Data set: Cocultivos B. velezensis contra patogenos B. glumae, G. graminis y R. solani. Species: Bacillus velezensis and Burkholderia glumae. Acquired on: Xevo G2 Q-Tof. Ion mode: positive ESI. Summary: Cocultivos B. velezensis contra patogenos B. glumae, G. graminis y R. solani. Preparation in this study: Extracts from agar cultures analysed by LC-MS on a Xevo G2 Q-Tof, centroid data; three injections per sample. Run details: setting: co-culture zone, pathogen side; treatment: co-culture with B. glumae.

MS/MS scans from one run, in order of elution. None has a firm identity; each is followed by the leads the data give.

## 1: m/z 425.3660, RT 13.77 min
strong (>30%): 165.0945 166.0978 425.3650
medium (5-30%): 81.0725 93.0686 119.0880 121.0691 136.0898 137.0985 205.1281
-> Unassigned.

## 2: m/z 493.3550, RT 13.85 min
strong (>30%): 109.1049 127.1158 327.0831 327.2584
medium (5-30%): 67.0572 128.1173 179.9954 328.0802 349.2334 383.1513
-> Best ion formula, uncertain: C27H50NaO6+. Some main peaks are unassigned, so the spectrum may be mixed.

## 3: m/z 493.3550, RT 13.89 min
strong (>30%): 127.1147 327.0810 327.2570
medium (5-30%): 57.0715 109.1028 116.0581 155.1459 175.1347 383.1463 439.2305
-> Best ion formula, uncertain: C27H50NaO6+. Some main peaks are unassigned, so the spectrum may be mixed.

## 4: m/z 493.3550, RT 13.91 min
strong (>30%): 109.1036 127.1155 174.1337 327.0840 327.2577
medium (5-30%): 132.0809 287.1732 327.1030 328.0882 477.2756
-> Unknown.

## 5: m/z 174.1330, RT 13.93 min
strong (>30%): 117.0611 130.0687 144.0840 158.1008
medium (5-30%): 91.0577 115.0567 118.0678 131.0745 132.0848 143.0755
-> Precursor loses C3H6 to 132.0848.

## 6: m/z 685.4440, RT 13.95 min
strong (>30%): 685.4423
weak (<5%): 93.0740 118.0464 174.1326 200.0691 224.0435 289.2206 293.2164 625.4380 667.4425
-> Composition C42H63NaO4P+; not identified further. This ion alone may not settle the call.

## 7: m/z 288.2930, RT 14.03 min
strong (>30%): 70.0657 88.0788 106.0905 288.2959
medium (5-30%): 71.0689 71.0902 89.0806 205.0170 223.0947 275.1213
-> Low-mass fragments fit 70.0657 C4H8N+. Often a marker: 70.0657 (proline immonium); isomers are possible.

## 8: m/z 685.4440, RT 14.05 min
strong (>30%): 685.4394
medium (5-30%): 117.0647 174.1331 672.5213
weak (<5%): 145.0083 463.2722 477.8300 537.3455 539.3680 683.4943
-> Best ion formula, uncertain: C42H63NaO4P+. This ion alone may not settle the call.

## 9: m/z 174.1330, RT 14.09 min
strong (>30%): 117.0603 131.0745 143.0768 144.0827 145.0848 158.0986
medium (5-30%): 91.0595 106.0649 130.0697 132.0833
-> Best ion formula, uncertain: C9H20NS+. This spectrum alone may not be enough to confirm it.

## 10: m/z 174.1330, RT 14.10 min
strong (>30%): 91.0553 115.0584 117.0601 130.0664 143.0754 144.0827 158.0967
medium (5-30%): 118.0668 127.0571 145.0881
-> Best ion formula, uncertain: C9H20NS+. This spectrum alone may not be enough to confirm it.

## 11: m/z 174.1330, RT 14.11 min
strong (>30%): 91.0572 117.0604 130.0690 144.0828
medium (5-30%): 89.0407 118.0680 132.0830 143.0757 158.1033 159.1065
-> Not annotated.

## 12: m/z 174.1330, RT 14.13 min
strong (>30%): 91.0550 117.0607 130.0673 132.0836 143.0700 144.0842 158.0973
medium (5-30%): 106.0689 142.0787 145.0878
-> Precursor loses C5H8 to 106.0689.

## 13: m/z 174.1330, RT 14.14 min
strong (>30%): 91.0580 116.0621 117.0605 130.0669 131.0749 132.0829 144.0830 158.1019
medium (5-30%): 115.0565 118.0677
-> No confident match or formula.

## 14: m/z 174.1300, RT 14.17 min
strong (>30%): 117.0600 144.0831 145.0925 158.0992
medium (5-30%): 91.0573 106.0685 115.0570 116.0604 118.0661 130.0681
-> Precursor loses C4H8 to 118.0661, C3H9N to 115.0570. Low-mass fragments fit 118.0661 C8H8N+.

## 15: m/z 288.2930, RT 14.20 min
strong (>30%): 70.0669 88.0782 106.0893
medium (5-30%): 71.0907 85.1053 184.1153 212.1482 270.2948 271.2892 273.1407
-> Best ion formula, uncertain: C17H38NO2+. Some main peaks are unassigned, so the spectrum may be mixed.

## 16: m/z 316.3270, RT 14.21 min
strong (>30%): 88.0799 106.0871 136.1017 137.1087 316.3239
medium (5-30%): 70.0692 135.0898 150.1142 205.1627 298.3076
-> Low-mass fragments fit 106.0871 C4H12NO2+.

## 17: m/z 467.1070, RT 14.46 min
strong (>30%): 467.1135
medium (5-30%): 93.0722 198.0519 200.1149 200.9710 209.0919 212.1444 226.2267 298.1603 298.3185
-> No confident match or formula.

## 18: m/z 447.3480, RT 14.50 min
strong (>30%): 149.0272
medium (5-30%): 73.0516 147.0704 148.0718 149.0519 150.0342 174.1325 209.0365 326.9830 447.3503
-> Best ion formula, uncertain: C26H48NaO4+. Some main peaks are unassigned, so the spectrum may be mixed.

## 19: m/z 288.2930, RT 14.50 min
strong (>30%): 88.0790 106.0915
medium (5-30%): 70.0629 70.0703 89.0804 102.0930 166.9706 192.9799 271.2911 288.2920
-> Best ion formula, uncertain: C17H38NO2+. Some main peaks are unassigned, so the spectrum may be mixed.

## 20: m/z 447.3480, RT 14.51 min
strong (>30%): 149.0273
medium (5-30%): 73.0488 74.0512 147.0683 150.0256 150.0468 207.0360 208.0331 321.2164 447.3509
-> Best ion formula, uncertain: C26H48NaO4+. Some main peaks are unassigned, so the spectrum may be mixed.

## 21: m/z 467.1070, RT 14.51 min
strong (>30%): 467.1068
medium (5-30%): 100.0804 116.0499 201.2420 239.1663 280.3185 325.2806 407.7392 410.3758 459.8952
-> Low-mass fragments fit 116.0499 C8H6N+.

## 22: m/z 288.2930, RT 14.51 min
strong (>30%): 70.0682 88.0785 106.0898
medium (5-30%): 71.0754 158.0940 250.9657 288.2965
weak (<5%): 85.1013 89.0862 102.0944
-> Best ion formula, uncertain: C17H38NO2+. Some main peaks are unassigned, so the spectrum may be mixed.

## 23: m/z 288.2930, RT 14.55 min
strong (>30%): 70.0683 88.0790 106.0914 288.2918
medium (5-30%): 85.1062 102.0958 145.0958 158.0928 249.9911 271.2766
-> Best ion formula, uncertain: C17H38NO2+. Some main peaks are unassigned, so the spectrum may be mixed.

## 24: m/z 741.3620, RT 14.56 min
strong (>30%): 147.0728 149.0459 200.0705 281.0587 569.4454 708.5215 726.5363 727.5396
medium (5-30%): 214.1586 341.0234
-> Unknown.

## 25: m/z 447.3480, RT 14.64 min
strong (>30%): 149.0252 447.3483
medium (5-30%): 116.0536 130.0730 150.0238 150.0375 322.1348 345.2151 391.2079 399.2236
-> Best ion formula, uncertain: C26H48NaO4+. Some main peaks are unassigned, so the spectrum may be mixed.

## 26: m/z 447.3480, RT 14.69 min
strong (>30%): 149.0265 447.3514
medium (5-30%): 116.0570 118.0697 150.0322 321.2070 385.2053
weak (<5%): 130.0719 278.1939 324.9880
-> Best ion formula, uncertain: C26H48NaO4+. Some main peaks are unassigned, so the spectrum may be mixed.

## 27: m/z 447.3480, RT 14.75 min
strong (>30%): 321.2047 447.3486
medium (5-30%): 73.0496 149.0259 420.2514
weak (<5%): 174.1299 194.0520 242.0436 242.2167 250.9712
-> [M+Na]+ of C26H48O4; best candidate, uncertain: DINCH, CC(C)CCCCCCOC(=O)C1CCCCC1C(=O)OCCCCCCC(C)C.

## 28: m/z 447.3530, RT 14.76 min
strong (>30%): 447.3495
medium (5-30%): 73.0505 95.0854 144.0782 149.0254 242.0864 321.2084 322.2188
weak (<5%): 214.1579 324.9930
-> Low-mass fragments fit 95.0854 C7H11+.

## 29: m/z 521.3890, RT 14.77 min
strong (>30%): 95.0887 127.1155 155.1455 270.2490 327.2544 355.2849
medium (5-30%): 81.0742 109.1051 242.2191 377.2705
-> Composition C29H54NaO6+; not identified further. Some main peaks are unassigned, so the spectrum may be mixed.

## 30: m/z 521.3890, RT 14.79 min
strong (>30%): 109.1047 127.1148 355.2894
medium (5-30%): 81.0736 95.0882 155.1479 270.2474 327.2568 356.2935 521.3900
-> Composition C29H54NaO6+; not identified further. Some main peaks are unassigned, so the spectrum may be mixed.
